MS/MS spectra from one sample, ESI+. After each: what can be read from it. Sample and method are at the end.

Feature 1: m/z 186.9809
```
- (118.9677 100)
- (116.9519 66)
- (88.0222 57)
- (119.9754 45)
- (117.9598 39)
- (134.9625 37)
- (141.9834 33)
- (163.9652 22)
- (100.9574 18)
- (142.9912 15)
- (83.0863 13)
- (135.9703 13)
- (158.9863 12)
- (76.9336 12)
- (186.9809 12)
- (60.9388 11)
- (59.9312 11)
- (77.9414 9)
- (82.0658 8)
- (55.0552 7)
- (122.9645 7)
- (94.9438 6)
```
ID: Likely inorganic or metal-containing ion. Estimated probability 0.80. tR 13.8 min.

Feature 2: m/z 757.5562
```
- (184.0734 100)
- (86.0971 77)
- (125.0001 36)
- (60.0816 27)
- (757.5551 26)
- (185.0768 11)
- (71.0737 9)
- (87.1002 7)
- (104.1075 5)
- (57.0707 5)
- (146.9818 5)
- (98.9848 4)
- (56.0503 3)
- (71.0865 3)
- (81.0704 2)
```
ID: [M+H]+ of PC 34:3, C42H78NO8P. What was isolated is the M+1 isotope of that ion. Estimated probability 0.92. tR 13.7 min.

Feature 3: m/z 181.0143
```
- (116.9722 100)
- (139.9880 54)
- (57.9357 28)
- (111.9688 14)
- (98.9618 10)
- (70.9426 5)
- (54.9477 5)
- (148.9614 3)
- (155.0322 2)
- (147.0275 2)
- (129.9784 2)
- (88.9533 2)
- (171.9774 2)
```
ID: Likely inorganic or metal-containing ion. Estimated probability 0.80. tR 13.8 min.

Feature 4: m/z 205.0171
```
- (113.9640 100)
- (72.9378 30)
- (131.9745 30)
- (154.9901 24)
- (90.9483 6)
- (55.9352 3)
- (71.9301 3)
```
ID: Likely inorganic or metal-containing ion. Estimated probability 0.80. tR 13.8 min.

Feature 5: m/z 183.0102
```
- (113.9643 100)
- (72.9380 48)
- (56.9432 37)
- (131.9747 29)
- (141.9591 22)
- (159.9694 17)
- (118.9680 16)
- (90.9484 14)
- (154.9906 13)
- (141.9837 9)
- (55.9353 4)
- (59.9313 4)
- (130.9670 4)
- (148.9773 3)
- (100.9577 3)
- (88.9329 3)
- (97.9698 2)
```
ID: Likely inorganic or metal-containing ion. Estimated probability 0.80. tR 13.8 min.

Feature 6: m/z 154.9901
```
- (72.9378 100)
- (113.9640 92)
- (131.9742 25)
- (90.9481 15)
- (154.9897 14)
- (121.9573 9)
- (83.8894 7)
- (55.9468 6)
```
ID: Likely inorganic or metal-containing ion. Estimated probability 0.80. tR 13.8 min.

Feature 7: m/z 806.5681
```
- (184.0734 100) (C5H15NO4P+)
- (86.0971 78) (C5H12N+)
- (125.0001 35) (C2H6O4P+)
- (60.0816 23) (C3H10N+)
- (806.5681 16) (C46H81NO8P+ (precursor))
- (71.0738 9)
- (98.9848 5) (H4O4P+)
- (104.1075 3)
- (146.9819 3)
- (56.0503 3)
- (67.0550 2)
```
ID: Probably PC 38:6, C46H80NO8P, as [M+H]+. Estimated probability 0.81. tR 13.8 min.

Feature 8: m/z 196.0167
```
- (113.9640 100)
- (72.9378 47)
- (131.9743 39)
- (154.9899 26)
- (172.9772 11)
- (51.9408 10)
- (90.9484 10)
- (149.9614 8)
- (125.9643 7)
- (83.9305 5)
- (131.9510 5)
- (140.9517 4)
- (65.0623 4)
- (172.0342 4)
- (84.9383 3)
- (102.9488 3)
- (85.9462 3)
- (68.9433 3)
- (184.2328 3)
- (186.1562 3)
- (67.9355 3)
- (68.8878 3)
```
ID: Likely inorganic or metal-containing ion. Estimated probability 0.80. tR 13.8 min.

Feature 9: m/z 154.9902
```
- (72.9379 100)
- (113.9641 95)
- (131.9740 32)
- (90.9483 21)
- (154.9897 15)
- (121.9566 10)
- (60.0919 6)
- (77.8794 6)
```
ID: Likely inorganic or metal-containing ion. Estimated probability 0.80. tR 13.7 min.

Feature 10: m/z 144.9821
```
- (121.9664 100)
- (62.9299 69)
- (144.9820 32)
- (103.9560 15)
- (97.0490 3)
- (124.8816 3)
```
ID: Likely inorganic or metal-containing ion. Estimated probability 0.80. tR 13.8 min.

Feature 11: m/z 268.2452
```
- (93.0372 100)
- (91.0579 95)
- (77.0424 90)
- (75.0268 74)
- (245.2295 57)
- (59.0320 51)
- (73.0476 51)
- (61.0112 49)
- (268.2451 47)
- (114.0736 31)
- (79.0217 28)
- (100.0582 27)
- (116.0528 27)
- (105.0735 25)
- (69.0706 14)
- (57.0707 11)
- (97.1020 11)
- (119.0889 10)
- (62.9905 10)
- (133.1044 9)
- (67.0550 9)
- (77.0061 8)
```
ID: By mass alone: 67.0550 C5H7+, 57.0707 C4H9+. tR 13.8 min.

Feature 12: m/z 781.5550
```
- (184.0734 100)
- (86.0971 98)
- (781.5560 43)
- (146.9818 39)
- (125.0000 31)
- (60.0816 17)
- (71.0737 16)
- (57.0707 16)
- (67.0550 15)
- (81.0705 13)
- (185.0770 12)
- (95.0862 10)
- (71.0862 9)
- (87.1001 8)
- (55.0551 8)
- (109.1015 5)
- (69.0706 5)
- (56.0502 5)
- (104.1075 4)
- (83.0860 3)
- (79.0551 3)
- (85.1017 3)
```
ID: Tentative composition C42H80NNaO8P+. What was isolated is the M+1 isotope of that ion. Estimated probability 0.70. tR 13.8 min.

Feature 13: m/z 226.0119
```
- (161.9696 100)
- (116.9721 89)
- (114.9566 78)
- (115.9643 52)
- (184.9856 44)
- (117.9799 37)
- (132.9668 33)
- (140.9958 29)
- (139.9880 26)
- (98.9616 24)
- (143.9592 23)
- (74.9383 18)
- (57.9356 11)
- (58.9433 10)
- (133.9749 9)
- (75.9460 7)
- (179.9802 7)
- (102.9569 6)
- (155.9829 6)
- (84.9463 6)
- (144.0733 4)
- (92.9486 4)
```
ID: Likely inorganic or metal-containing ion. Estimated probability 0.80. tR 13.8 min.

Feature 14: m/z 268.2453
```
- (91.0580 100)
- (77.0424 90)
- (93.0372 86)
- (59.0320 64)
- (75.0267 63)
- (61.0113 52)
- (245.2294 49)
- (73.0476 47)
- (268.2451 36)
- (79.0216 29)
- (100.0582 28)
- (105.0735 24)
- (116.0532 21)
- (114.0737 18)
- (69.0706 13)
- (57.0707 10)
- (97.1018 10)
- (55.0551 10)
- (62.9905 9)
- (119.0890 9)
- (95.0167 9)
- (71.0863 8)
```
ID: By mass alone: 57.0707 C4H9+, 55.0551 C4H7+. tR 13.7 min.

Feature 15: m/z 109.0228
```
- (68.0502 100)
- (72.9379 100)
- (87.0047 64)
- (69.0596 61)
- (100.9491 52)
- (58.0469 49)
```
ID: Likely inorganic or metal-containing ion. A better scan would help confirm this. Estimated probability 0.78. tR 13.7 min.

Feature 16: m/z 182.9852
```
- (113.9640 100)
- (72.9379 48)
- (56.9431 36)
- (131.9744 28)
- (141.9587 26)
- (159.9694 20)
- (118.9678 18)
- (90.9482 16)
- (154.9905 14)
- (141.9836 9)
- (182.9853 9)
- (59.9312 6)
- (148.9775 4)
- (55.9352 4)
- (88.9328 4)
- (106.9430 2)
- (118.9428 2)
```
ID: Likely inorganic or metal-containing ion. Estimated probability 0.80. tR 13.7 min.

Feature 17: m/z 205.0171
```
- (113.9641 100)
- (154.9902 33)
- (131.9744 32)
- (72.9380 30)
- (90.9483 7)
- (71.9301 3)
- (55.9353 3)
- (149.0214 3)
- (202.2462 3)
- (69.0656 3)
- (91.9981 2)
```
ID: Likely inorganic or metal-containing ion. Estimated probability 0.80. tR 13.7 min.

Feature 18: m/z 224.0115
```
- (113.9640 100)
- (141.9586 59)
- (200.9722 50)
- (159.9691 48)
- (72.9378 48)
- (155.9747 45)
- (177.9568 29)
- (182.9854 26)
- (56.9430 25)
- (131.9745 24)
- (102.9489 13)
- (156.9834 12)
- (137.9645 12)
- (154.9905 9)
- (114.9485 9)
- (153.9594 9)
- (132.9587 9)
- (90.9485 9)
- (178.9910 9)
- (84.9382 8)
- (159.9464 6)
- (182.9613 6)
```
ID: Likely inorganic or metal-containing ion. Estimated probability 0.80. tR 13.8 min.

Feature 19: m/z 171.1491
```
- (72.0452 100) (C3H6NO+)
- (171.1492 79) (C9H19N2O+ (precursor))
- (89.0715 78) (C3H9N2O+)
- (55.0551 21) (C4H7+)
- (83.0862 18) (C6H11+)
- (84.0451 8) (C4H6NO+)
- (130.0500 7)
- (72.9378 4)
```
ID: Ion C9H19N2O+, likely [M+H]+ of C9H18N2O; structure open. Estimated probability 0.89. tR 13.7 min.
Ranked candidates for C9H18N2O [M+H]+: 3-Cyclohexyl-1,1-dimethylurea, CN(C)C(=O)NC1CCCCC1: 28%; other: 72%

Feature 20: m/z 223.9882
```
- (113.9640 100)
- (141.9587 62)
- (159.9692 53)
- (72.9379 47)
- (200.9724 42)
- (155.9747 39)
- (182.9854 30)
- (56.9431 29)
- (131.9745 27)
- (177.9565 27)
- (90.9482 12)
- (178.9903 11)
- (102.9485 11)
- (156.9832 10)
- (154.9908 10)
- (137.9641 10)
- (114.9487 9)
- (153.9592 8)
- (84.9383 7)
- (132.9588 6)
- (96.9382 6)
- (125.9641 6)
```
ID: Likely inorganic or metal-containing ion. Estimated probability 0.80. tR 13.8 min.

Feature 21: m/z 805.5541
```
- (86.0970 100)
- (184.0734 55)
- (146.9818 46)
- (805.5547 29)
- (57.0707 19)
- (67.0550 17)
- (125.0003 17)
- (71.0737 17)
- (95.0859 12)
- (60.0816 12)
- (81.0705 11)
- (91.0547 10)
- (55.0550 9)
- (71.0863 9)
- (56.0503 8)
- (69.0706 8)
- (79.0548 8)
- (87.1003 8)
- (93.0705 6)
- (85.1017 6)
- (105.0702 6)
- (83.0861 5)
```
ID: By mass alone: 105.0702 C8H9+, 95.0859 C7H11+, 93.0705 C7H9+, 91.0547 C7H7+, 86.0970 C5H12N+, 85.1017 C6H13+, 81.0705 C6H9+, 79.0548 C6H7+, 71.0863 C5H11+, 69.0706 C5H9+, 67.0550 C5H7+, 60.0816 C3H10N+, 57.0707 C4H9+, 56.0503 C3H6N+, 55.0550 C4H7+. tR 13.7 min.

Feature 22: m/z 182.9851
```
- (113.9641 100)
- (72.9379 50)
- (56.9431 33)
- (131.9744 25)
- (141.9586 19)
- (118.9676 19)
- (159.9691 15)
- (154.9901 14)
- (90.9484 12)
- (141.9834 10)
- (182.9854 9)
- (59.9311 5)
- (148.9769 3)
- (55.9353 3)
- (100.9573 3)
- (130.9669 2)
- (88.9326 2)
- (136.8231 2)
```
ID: Likely inorganic or metal-containing ion. Estimated probability 0.80. tR 13.8 min.

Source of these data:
Sample origin: Mus musculus
Mass spectrometer: Q Exactive
Preparation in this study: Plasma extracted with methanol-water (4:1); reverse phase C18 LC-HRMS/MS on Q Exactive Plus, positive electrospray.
Sample metadata: method: C18 positive, Q Exactive Plus; health: healthy; material: blood plasma; strain: C57Bl/6j; treatment: control diet; extract: methanol-water (4:1)
Data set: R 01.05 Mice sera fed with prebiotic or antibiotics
Keywords: C57Bl/6, Mice, plasma
